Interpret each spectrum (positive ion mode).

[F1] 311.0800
m/z 92.048:9 "C6H6N+ (piece *c1ccc(N)cc1)" | 108.044:54 "C6H6NO+" | 109.047:6 | 110.061:6 | 127.051:8 "C5H7N2O2+" | 139.038:5 "C7H7O3+" | 154.060:18 "C6H8N3O2+ (piece *Nc1cc(OC)nc(OC)n1)" | 155.067:11 | 156.011:32 "C6H6NO2S+ (piece *S(=O)(=O)c1ccc(N)cc1)" | 156.076:100 "C6H10N3O2+ (piece *Nc1cc(OC)nc(OC)n1)" | 157.015:10 | 157.057:4 | 157.082:6 | 173.058:8 | 218.022:13 "C6H8N3O4S+ (piece *S(=O)(=O)Nc1cc(OC)nc(OC)n1)" | 230.076:5 | 245.104:7 "C12H13N4O2+ (H2O2S lost)" | 311.080:14 "C12H15N4O4S+ (precursor)"
ID: Likely Sulfadimethoxine, COc1cc(NS(=O)(=O)c2ccc(N)cc2)nc(OC)n1 (C12H14N4O4S, [M+H]+). Likely class: Benzene and substituted derivatives. (p = 0.79). RT = 263 s.
Structure candidates for C12H14N4O4S [M+H]+, most likely first: Sulfadimethoxine, COc1cc(NS(=O)(=O)c2ccc(N)cc2)nc(OC)n1 (0.79) | sulphamoprine, COc1cc(OC)nc(NS(=O)(=O)c2ccc(N)cc2)n1 (0.09) | Sulfadoxine, COc1ncnc(NS(=O)(=O)c2ccc(N)cc2)c1OC (0.05) | other (0.07)

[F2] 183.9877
m/z 108.002:38 | 109.007:3 | 122.005:43 "C6H4NS+ (CH2OS lost)" | 123.010:3 | 124.003:2 | 130.039:8 | 132.998:4 | 138.967:9 | 165.977:100 "C7H4NS2+ (H2O lost)" | 166.982:16 | 167.974:8 | 183.987:4 "C7H6NOS2+ (precursor)"
ID: [M+H]+ of C7H5NOS2; best candidate, uncertain: 2-hydroxysulfanyl-1,3-benzothiazole, OSc1nc2ccccc2s1. (p = 0.60). RT = 274 s.
Structure candidates for C7H5NOS2 [M+H]+, most likely first: 2-hydroxysulfanyl-1,3-benzothiazole, OSc1nc2ccccc2s1 (0.60) | other (0.40)

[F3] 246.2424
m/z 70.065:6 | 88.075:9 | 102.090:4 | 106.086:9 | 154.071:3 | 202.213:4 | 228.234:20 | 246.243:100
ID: The ion is C14H32NO2+. (p = 1.00). RT = 304 s

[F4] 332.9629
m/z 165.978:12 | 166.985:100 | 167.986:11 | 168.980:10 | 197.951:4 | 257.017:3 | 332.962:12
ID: Reads as inorganic or metal-containing ion. This scan alone may not settle the call. (p = 0.78). RT = 466 s

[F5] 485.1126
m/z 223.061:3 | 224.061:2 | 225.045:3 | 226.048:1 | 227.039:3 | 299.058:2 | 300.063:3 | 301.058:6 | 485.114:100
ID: Reads as siloxane background ion. This scan alone may not settle the call. (p = 0.93). RT = 496 s

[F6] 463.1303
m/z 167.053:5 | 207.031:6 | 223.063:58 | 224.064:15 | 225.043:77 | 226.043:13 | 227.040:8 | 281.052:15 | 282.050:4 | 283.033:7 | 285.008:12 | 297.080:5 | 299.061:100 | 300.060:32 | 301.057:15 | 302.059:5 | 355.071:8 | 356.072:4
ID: Formula: undetermined. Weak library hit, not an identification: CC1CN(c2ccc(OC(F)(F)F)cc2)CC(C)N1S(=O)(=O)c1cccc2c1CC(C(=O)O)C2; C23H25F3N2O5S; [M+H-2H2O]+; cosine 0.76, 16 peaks. RT = 497 s

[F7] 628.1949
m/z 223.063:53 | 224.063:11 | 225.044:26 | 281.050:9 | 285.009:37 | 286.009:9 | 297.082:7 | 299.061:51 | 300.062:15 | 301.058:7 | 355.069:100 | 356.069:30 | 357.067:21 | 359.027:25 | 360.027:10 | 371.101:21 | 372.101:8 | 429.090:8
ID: Reads as siloxane background ion. (p = 0.95). RT = 571 s

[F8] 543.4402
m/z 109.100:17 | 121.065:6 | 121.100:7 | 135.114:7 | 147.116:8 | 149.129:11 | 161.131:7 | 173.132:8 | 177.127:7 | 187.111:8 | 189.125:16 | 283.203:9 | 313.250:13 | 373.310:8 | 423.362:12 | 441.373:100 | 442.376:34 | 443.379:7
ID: Tentative formulas, best first: C35H59O4+ (88% of fragment height). Assuming C35H59O4+: peaks explained: 441.373 C30H49O2+, 423.362 C30H47O+, 373.310 C25H41O2+, 313.250 C22H33O+, 283.203 C20H27O+, 189.125 C13H17O+, 187.111 C13H15O+, 177.127 C12H17O+, 173.132 C13H17+, 161.131 C12H17+, 147.116 C11H15+, 121.100 C9H13+, 121.065 C8H9O+, 109.100 C8H13+. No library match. RT = 579 s

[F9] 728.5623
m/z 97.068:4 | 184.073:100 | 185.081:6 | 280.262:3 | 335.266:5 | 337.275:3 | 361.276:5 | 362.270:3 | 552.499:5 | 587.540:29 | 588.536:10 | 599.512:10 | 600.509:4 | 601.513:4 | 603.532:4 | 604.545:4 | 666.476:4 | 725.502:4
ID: Neutral losses: C2H8NO4P to 587.540. Tentative formulas, best first: C41H78NO9+ (89% of fragment height). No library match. RT = 580 s

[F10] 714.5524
m/z 233.227:4 "C17H29+" | 245.227:3 | 250.252:12 "C17H32N+" | 251.256:2 | 262.253:100 "C18H32N+" | 263.256:19 | 264.259:2 | 272.258:6 "C16H34NO2+" | 280.263:12 "C18H34NO+" | 281.268:3 | 504.480:4 "C33H62NO2+" | 516.478:19 "C34H62NO2+" | 517.483:8 | 518.492:5 "C34H64NO2+" | 534.488:15 "C34H64NO3+" | 535.493:5 | 696.544:7 "C40H74NO8+ (H2O lost)" | 697.545:2
ID: A weak lead: HexCer 34:2;O3, C40H75NO9, [M+H]+. (p = 0.53). RT = 596 s

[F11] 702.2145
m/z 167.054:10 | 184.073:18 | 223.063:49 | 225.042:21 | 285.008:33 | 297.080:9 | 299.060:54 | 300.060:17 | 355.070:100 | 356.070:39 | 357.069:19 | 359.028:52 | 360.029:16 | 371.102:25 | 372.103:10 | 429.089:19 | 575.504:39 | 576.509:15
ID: Reads as siloxane background ion. (p = 0.95). RT = 603 s

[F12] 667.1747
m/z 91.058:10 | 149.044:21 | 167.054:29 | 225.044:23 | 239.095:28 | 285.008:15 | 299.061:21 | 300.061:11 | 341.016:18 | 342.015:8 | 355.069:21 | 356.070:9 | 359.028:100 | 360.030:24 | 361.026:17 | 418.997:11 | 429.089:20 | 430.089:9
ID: Reads as siloxane background ion. (p = 0.95). RT = 603 s

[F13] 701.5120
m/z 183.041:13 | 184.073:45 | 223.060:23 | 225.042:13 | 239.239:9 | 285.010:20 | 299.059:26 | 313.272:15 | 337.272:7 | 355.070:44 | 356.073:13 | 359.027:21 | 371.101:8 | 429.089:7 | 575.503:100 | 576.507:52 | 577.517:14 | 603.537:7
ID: Formula: undetermined. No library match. RT = 604 s

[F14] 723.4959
m/z 148.997:100 "C2H7NaO4P+" | 167.005:7 | 184.071:6 | 190.902:6 | 239.236:6 "C16H31O+" | 361.270:9 | 443.253:9 | 575.502:35 | 576.507:13 | 577.516:8 | 585.519:6 "C37H70NaO3+" | 597.484:58 | 598.488:25 | 599.505:23 | 600.506:9 | 601.508:11 | 603.532:6 "C37H72NaO4+" | 723.491:71 "C39H73NaO8P+ (precursor)"
ID: Tentatively CCCCCC=CCC=CCCCCCCCC(=O)OCC(COP(=O)(O)OCC)OC(=O)CCCCCCCCCCCCCCC or a related isomer (C39H73O8P, [M+Na]+). Likely class: Glycerophospholipids. (p = 0.52). RT = 608 s.
Structure candidates for C39H73O8P [M+Na]+, most likely first: 1-palmitoyl-2-linoleoyl-glycero-3-phosphoethanol, CCCCCC=CCC=CCCCCCCCC(=O)OC(COC(=O)CCCCCCCCCCCCCCC)COP(=O)(O)OCC (0.30) | CCCCCC=CCC=CCCCCCCCC(=O)OCC(COP(=O)(O)OCC)OC(=O)CCCCCCCCCCCCCCC (0.20) | CCCCCC=CCC=CCCCCCCCC(=O)OC(COC(=O)C(C)CCCCCCCCCCCCC)COP(=O)(O)OCC (0.04) | other (0.46)

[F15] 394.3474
m/z 134.097:22 "C9H12N+" | 179.140:5 | 322.253:8 "C23H32N+ (C5H12 lost)" | 394.346:100 "C28H44N+ (precursor)"
ID: [M+H]+ of C28H43N; best candidate, uncertain: DODPA, CC(C)(C)CC(C)(C)c1ccc(Nc2ccc(C(C)(C)CC(C)(C)C)cc2)cc1. Likely class: Benzene and substituted derivatives. (p = 0.68). RT = 627 s.
Structure candidates for C28H43N [M+H]+, most likely first: DODPA, CC(C)(C)CC(C)(C)c1ccc(Nc2ccc(C(C)(C)CC(C)(C)C)cc2)cc1 (0.68) | CCC(C)CC(C)(C)c1ccc(Nc2ccc(C(C)(C)CC(C)(C)C)cc2)cc1 (0.03) | other (0.29)

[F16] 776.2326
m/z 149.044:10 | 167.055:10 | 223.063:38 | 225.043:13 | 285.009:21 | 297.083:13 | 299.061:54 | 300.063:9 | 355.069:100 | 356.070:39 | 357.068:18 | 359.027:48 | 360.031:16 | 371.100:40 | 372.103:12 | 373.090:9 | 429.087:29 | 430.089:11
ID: Reads as siloxane background ion. (p = 0.95). RT = 631 s

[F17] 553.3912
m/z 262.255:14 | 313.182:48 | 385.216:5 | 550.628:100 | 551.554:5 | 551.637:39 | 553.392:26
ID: The ion is C30H58NaO5S+. This ion alone may not settle the call. Much of the strong signal is not assigned to this ion. RT = 637 s

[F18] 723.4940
m/z 109.102:6 "C8H13+" | 148.997:100 "C2H7NaO4P+" | 167.009:10 | 337.272:36 | 339.285:18 "C19H40NaO3+" | 443.253:5 | 467.254:13 "C23H41NaO6P+" | 575.501:34 | 576.505:17 | 577.509:7 | 597.486:71 | 598.492:31 | 599.502:15 "C37H68NaO4+" | 600.511:11 | 601.510:6 | 615.504:6 | 721.486:8 | 723.497:81 "C39H73NaO8P+ (precursor)"
ID: Tentatively CCCCCC=CCC=CCCCCCCCC(=O)OCC(COP(=O)(O)OCC)OC(=O)CCCCCCCCCCCCCCC or a related isomer (C39H73O8P, [M+Na]+). Likely class: Glycerophospholipids. (p = 0.52). RT = 639 s.
Structure candidates for C39H73O8P [M+Na]+, most likely first: 1-palmitoyl-2-linoleoyl-glycero-3-phosphoethanol, CCCCCC=CCC=CCCCCCCCC(=O)OC(COC(=O)CCCCCCCCCCCCCCC)COP(=O)(O)OCC (0.30) | CCCCCC=CCC=CCCCCCCCC(=O)OCC(COP(=O)(O)OCC)OC(=O)CCCCCCCCCCCCCCC (0.20) | CCCCCC=CCC=CCCCCCCCC(=O)OC(COC(=O)C(C)CCCCCCCCCCCCC)COP(=O)(O)OCC (0.04) | other (0.46)

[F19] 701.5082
m/z 85.102:3 | 95.085:4 "C7H11+" | 109.101:4 | 183.041:8 "C5H12O5P+" | 184.073:5 | 203.050:3 | 239.236:9 "C16H31O+" | 245.228:3 | 263.237:8 "C18H31O+" | 313.276:8 | 314.274:4 | 337.272:8 "C21H37O3+" | 573.479:4 | 575.503:100 "C37H67O4+" | 576.508:44 | 577.518:12 "C37H69O4+" | 603.539:5 | 604.539:4
ID: Ion C39H74O8P+, likely [M+H]+ of C39H73O8P; structure open. Likely class: Glycerophospholipids. (p = 0.98). RT = 639 s.
Structure candidates for C39H73O8P [M+H]+, most likely first: 1-palmitoyl-2-linoleoyl-glycero-3-phosphoethanol, CCCCCC=CCC=CCCCCCCCC(=O)OC(COC(=O)CCCCCCCCCCCCCCC)COP(=O)(O)OCC (0.30) | CCCCCC=CCC=CCCCCCCCC(=O)OCC(COP(=O)(O)OCC)OC(=O)CCCCCCCCCCCCCCC (0.13) | CCCCCC=CCC=CCCCCCCCC(=O)OC(COC(=O)C(C)CCCCCCCCCCCCC)COP(=O)(O)OCC (0.03) | other (0.54)

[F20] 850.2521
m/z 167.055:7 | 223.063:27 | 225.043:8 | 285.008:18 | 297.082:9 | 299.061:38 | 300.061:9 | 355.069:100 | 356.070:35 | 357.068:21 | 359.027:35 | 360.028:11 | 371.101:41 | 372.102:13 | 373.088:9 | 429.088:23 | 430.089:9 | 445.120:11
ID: Reads as siloxane background ion. (p = 0.95). RT = 657 s

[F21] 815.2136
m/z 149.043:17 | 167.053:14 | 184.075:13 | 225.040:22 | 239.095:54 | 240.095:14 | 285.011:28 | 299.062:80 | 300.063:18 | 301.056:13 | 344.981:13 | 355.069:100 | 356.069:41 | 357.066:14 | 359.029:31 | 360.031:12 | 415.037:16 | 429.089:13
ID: Reads as siloxane background ion. (p = 0.95). RT = 657 s

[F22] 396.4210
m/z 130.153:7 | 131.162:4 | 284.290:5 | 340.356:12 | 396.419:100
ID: Best ion formula, uncertain: C26H54NO+. This scan alone may not settle the call. RT = 676 s

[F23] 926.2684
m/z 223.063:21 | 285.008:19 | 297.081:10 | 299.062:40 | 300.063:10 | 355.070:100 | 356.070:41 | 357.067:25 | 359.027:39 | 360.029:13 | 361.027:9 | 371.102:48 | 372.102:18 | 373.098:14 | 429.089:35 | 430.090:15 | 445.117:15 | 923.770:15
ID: Reads as siloxane background ion. (p = 0.95). RT = 685 s

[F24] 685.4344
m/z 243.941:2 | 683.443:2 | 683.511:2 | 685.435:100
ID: The ion is C42H63NaO4P+. This ion alone may not settle the call. RT = 704 s

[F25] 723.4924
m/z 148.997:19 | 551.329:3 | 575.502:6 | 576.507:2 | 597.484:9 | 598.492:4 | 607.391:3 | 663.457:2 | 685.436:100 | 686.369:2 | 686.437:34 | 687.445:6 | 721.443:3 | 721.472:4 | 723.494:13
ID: Best ion formula, uncertain: C39H73NaO8P+. Much of the strong signal is not assigned to this ion. RT = 704 s

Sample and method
Source given for the study: food metagenome
Acquired on: maXis
Preparation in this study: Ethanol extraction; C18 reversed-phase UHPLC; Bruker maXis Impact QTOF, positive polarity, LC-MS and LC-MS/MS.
Food: Tupiro
Setting: Amazon food
Extract: ethanol
Method: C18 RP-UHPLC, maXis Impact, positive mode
Material: food
Project: UrbanizationGradient Foods
